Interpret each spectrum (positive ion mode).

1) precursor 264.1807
above 50% of base peak | 101.0598 [C5H9O2+],129.0547,147.0654
20-50% | 111.0442 [C6H7O2+],246.1113,246.0758
5-20% | 247.1181,246.1486,229.1061,219.0661,149.0965 [C10H13O+],157.0500,211.0978,218.1175,91.0544 [C7H7+],232.0969,204.1025,115.0754 [C6H11O2+],204.0663,218.0822,83.0494 [C5H7O+],125.0235 [C6H5O3+]
Assignment: Best ion formula, uncertain: C12H26NO5+. It comes off at 252 s.

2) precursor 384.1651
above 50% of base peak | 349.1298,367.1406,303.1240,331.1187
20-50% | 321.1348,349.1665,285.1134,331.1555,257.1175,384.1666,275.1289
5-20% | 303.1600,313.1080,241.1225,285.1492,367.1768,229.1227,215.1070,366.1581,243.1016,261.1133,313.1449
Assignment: C18H26NO8+; most likely C18H22O8 as [M+NH4]+. No structure assigned. It comes off at 257 s.

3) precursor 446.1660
above 50% of base peak | 365.1230 [C18H21O8+ (loss of CH7NO3)],393.1558,89.0598 [C4H9O2+],411.1192,393.1162,347.1496,411.1667,133.0860 [C6H13O3+],347.1120 [C18H19O7+ (loss of CH9NO4)],375.1443,319.1178 [C17H19O6+],365.1608,383.1319
20-50% | 329.1385,375.1061,351.1071 [C17H19O8+ (loss of C2H9NO3)],337.1284 [C17H21O7+],257.1177 [C16H17O3+],333.0968 [C17H17O7+],273.1126 [C16H17O4+],305.1017 [C16H17O6+],231.1015 [C14H15O3+]
Assignment: C19H28NO11+; most likely C19H24O11 as [M+NH4]+. No structure assigned. It comes off at 258 s.

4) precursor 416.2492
above 50% of base peak | 117.0547 [C5H9O3+],89.0598 [C4H9O2+]
20-50% | 133.0860 [C6H13O3+]
5-20% | 363.1448,381.1171,381.1559,317.1388,335.1127,335.1496,363.1067,161.0811 [C7H13O4+],399.2600,177.1123 [C8H17O4+],99.0805 [C6H11O+],353.1234,345.1338,416.2498 [precursor],289.1074,317.1021,87.0442 [C4H7O2+],299.1281,271.1330
Assignment: Tentatively COC(=O)COCCOCCOCCOCCOCCOCCOCCO or a related isomer (C17H34O10, [M+NH4]+). Likely class: Carboxylic acids and derivatives. It comes off at 265 s.
Structure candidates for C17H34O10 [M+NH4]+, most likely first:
  COC(=O)COCCOCCOCCOCCOCCOCCOCCO, p=0.38
  something else, p=0.62

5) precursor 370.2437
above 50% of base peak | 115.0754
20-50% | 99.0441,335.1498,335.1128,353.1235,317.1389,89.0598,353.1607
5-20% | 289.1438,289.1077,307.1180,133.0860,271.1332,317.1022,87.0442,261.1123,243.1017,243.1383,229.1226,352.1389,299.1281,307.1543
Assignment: C16H36NO8+; most likely C16H32O8 as [M+NH4]+. No structure assigned. Much of the strong signal is not assigned to this ion. It comes off at 266 s.

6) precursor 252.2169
above 50% of base peak | 207.1593 [C10H23O4+ (loss of C2H7N)],117.0911 [C6H13O2+]
20-50% | 131.1068 [C7H15O2+],175.1331 [C9H19O3+ (loss of C3H11NO)]
5-20% | 234.1127,252.2182 [precursor],118.0944,234.1484,91.0755 [C4H11O2+],206.1168
below 5% | 115.0754 [C6H11O2+],217.1073
Assignment: C12H30NO4+; most likely C12H26O4 as [M+NH4]+. No structure assigned. Likely class: Organooxygen compounds. It comes off at 272 s.

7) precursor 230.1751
above 50% of base peak | 174.1125 [C8H16NO3+ (loss of C4H8)]
20-50% | 230.1753 [precursor],130.1227 [C7H16NO+],112.1121 [C7H14N+]
Assignment: [M+H]+ of C12H23NO3, probably Icaridin, CCC(C)OC(=O)N1CCCCC1CCO. Likely class: Piperidines. It comes off at 274 s.
Structure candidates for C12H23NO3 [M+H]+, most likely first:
  Icaridin, CCC(C)OC(=O)N1CCCCC1CCO, p=0.81
  something else, p=0.19

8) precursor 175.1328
above 50% of base peak | 97.0649 [C6H9O+ (loss of C3H10O2)],115.0755 [C6H11O2+ (loss of C3H8O)],117.0910 [C6H13O2+ (loss of C3H6O)]
20-50% | 75.0444 [C3H7O2+],81.0701 [C6H9+ (loss of C3H10O3)],79.0544 [C6H7+ (loss of C3H12O3)],119.0857
5-20% | 91.0543 [C7H7+ (loss of C2H12O3)],105.0702 [C8H9+ (loss of CH10O3)],147.0805,129.0699,157.1010,133.0496,133.1015,147.1168,129.0182,131.1262,156.9980,99.0805 [C6H11O+ (loss of C3H8O2)],157.0499,87.0805 [C5H11O+ (loss of C4H8O2)],88.0216
Assignment: C9H19O3+; most likely C9H18O3 as [M+H]+. No structure assigned. It comes off at 276 s.

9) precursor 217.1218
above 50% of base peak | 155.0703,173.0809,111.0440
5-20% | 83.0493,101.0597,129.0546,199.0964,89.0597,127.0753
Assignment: Best ion formula, uncertain: C14H17O2+. A better scan would help confirm this. Much of the strong signal is not assigned to this ion. It comes off at 281 s.

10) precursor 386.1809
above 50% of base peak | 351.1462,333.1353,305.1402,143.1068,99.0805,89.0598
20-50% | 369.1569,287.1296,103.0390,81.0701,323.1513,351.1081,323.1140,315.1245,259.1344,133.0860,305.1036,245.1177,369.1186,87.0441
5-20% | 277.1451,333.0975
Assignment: The ion is C18H28NO8+. A better scan would help confirm this. It comes off at 281 s.

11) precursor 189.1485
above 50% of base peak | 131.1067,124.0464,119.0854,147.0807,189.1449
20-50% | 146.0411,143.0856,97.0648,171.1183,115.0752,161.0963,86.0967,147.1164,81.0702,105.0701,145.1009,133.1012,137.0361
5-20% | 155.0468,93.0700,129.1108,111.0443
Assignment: Small ions: 131.1067 C7H15O2+, 115.0752 C6H11O2+. It comes off at 284 s.

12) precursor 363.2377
above 50% of base peak | 291.1957 [C18H27O3+ (loss of H8O4)],109.0649 [C7H9O+]
20-50% | 123.0805 [C8H11O+],273.1851 [C18H25O2+ (loss of H10O5)]
5-20% | 149.0963 [C10H13O+],95.0492 [C6H7O+],81.0701 [C6H9+],237.1479,93.0700 [C7H9+],107.0856 [C8H11+],121.1013 [C9H13+],95.0856 [C7H11+],131.0856 [C10H11+],145.1012 [C11H13+],125.0963 [C8H13O+],159.1171 [C12H15+],223.1329,221.1538,79.0545 [C6H7+],119.0855 [C9H11+],97.1013 [C7H13+],219.1380
Assignment: C18H35O7+; most likely C18H34O7 as [M+H]+. No structure assigned. It comes off at 284 s.

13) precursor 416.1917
above 50% of base peak | 89.0598 [C4H9O2+],133.0860 [C6H13O3+],143.1068 [C8H15O2+],99.0805 [C6H11O+]
20-50% | 399.2590,81.0701 [C6H9+],87.0442 [C4H7O2+],187.1329 [C10H19O3+]
5-20% | 381.1551 [C19H25O8+ (loss of H2O + NH3)],363.1443 [C19H23O7+ (loss of 2 H2O + NH3)],177.1123 [C8H17O4+],335.1492 [C18H23O6+ (loss of CH7NO3)],195.1227 [C8H19O5+],317.1386 [C18H21O5+ (loss of CH9NO4)],205.1435 [C10H21O4+],151.0965 [C6H15O4+],249.1698 [C12H25O5+],83.0857 [C6H11+],381.1166,345.1335 [C19H21O6+ (loss of H9NO3)],293.1958,231.1595 [C12H23O4+]
Assignment: C19H30NO9+; most likely C19H26O9 as [M+NH4]+. No structure assigned. It comes off at 287 s.

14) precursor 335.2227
above 50% of base peak | 89.0598,133.0860
5-20% | 177.1123,102.0676,80.0547,317.1433,271.1339,87.0443 [C4H7O2+],289.1459,124.0812,155.0992,229.1219,243.1367,157.1016 [C12H13+],221.1380,215.1073,187.1116 [C13H15O+],299.1294,211.1114,303.1341
below 5% | 159.0808 [C11H11O+],201.1275 [C14H17O+]
Assignment: C20H31O4+; most likely C20H30O4 as [M+H]+. No structure assigned. It comes off at 288 s.
Structure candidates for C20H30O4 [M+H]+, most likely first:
  Prostaglandin J2, CCCCCC(O)C=CC1C(=O)C=CC1CC=CCCCC(=O)O, p=0.10
  something else, p=0.90

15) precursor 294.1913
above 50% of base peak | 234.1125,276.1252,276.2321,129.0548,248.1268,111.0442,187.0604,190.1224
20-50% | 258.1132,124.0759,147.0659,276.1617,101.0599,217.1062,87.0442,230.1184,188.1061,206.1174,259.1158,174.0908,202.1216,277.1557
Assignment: Best ion formula, uncertain: C13H28NO6+. A better scan would help confirm this. It comes off at 291 s.

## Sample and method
Source given for the study: environmental samples
Mass spectrometer: Q Exactive
Study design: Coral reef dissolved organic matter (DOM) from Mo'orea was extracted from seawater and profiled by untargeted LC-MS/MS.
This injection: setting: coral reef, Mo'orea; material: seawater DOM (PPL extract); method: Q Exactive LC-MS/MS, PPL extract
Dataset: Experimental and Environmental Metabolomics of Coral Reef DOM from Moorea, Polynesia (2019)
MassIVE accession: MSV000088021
